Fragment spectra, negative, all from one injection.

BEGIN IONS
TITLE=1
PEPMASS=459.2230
59.0138 100 C2H3O2-
87.0087 26 C3H3O3-
113.0607 30 C6H9O2-
225.2317 20
459.2286 43 precursor
END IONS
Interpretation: Best ion formula, uncertain: C22H35O10-. This ion alone may not settle the call. The spectrum may be mixed. RT 14.6 min. Collision energy 30.

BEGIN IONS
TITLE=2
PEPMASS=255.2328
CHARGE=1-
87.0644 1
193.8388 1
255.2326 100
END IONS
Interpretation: Best ion formula, uncertain: C16H31O2-. This scan alone may not settle the call. RT 14.6 min. Collision energy 30.

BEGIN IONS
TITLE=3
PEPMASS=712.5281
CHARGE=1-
140.0124 2
265.2172 100 C17H29O2-
266.2209 5
279.1934 2
279.2329 55 C18H31O2-
280.2355 2
432.2888 3
446.3018 4
450.2976 5
464.3127 8
712.5319 10 precursor
END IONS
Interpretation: Best ion formula, uncertain: C40H75NO7P-. RT 14.6 min. Collision energy 30.

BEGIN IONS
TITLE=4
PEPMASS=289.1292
57.0344 8 C3H5O-
58.0060 8
59.0138 100 C2H3O2-
60.0169 9
87.0088 6 C3H3O3-
113.0612 6 C6H9O2-
178.1896 6
204.9749 10
228.9757 15
280.3196 8
289.1306 17 precursor
END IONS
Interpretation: Best ion formula, uncertain: C13H21O7-. This scan alone may not settle the call. The spectrum may be mixed. RT 14.6 min. Collision energy 30.

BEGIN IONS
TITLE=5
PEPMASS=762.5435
152.9958 7 C3H6O5P-
241.2164 4 C15H29O2-
255.2334 6 C16H31O2-
257.2285 6
269.2484 4 C17H33O2-
281.2485 100 C18H33O2-
282.2518 72
301.2166 33 C20H29O2-
303.2340 25
435.9572 3
476.3188 4
478.3313 8 C24H49NO6P-
479.3270 4
497.3311 4
498.3334 5
END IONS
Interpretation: Best ion formula, uncertain: C44H77NO7P-. This spectrum alone may not be enough to confirm it. The spectrum may be mixed. RT 14.6 min. Collision energy 30.

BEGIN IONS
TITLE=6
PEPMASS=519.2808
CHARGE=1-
55.0805 36
59.0140 100 C2H3O2-
92.9368 31
97.0658 44 C6H9O-
113.0609 34 C6H9O2-
255.9783 31
END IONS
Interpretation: Best ion formula, uncertain: C25H43O11-. This ion alone may not settle the call. RT 14.6 min. Collision energy 30.

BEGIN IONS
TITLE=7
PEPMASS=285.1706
59.0140 100 C2H3O2-
71.0473 26
87.0087 42 C3H3O3-
267.1990 27
285.1711 49 precursor
END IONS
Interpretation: Best ion formula, uncertain: C15H25O5-. The spectrum may be mixed. RT 14.6 min. Collision energy 30.

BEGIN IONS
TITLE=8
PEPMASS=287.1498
55.9803 3
59.0138 100 C2H3O2-
78.9829 3
127.1670 4
203.9736 9
227.9727 17
228.9816 4
END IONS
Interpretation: Best ion formula, uncertain: C14H23O6-. The spectrum may be mixed. RT 14.6 min. Collision energy 30.

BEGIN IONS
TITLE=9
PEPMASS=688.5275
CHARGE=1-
227.2015 100 C14H27O2-
228.2056 7
239.2026 13 C15H27O2-
253.2203 9
267.2336 7 C17H31O2-
348.9960 5
478.3326 9
688.5295 15 precursor
END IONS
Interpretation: C38H75NO7P-; most likely C38H76NO7P as [M-H]-. No structure assigned. RT 14.6 min. Collision energy 30.

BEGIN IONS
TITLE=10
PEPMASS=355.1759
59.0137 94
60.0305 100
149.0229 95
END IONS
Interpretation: Best ion formula, uncertain: C18H27O7-. This scan alone may not settle the call. The spectrum may be mixed. RT 14.6 min. Collision energy 30.

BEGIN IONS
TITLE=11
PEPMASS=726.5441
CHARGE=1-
105.0069 2
200.9996 2
277.2173 100 C18H29O2-
277.2570 3
278.2215 9
448.3152 3
466.3315 11 C23H49NO6P-
726.5470 11 precursor
END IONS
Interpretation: Likely the lipid PE O-36:3 (C41H78NO7P, [M-H]-). RT 14.6 min. Collision energy 30.

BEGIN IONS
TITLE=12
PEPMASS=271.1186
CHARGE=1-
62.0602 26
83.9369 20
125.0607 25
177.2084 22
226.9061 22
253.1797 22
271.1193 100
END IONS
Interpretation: Composition C13H19O6-; not identified further. This scan alone may not settle the call. RT 14.6 min. Collision energy 30.

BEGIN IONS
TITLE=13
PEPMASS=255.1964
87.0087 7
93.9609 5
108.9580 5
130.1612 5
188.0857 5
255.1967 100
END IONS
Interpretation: Best ion formula, uncertain: C15H27O3-. The spectrum may be mixed. RT 14.6 min. Collision energy 30.

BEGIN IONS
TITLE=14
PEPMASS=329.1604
59.0138 100 C2H3O2-
73.0299 30 C3H5O2-
79.9064 24
87.0087 42 C3H3O3-
111.1165 26
143.0718 33 C7H11O3-
329.1624 64 precursor
END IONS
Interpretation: Best ion formula, uncertain: C16H25O7-. This scan alone may not settle the call. RT 14.6 min. Collision energy 30.

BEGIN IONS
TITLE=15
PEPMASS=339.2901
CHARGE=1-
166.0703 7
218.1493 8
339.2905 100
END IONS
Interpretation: Best ion formula, uncertain: C21H39O3-. This scan alone may not settle the call. RT 14.6 min. Collision energy 30.

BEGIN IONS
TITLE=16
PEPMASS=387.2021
59.0138 100 C2H3O2-
60.9518 17
74.0870 15
87.0090 19 C3H3O3-
143.0721 17 C7H11O3-
379.7533 17
387.2055 37 precursor
END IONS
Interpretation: Best ion formula, uncertain: C19H31O8-. The spectrum may be mixed. RT 14.6 min. Collision energy 30.

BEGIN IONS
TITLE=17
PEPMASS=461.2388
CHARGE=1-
59.0138 100 C2H3O2-
113.0610 37 C6H9O2-
149.0452 14 C5H9O5-
155.0720 15 C8H11O3-
234.8846 13
281.9999 14
END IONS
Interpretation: Best ion formula, uncertain: C22H37O10-. RT 14.6 min. Collision energy 30.

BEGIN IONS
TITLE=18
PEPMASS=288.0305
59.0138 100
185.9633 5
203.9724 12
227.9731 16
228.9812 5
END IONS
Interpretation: Ranked ion formulas (unconfirmed): C11H12Cl2N3O2- (score 0.10, explains 75%). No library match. The spectrum may be mixed. RT 14.6 min. Collision energy 30.

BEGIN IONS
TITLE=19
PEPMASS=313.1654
59.0140 100 C2H3O2-
87.0088 41 C3H3O3-
91.0223 48
149.8783 19
167.8800 20
186.9822 23
255.1991 23
313.1669 30 precursor
END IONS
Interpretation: Best ion formula, uncertain: C16H25O6-. This scan alone may not settle the call. The spectrum may be mixed. RT 14.6 min. Collision energy 30.

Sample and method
Instrument: Thermo Orbitrap ID-X Tribrid
Run type: pooled QC
Method: negative mode lipidomics, C18
Run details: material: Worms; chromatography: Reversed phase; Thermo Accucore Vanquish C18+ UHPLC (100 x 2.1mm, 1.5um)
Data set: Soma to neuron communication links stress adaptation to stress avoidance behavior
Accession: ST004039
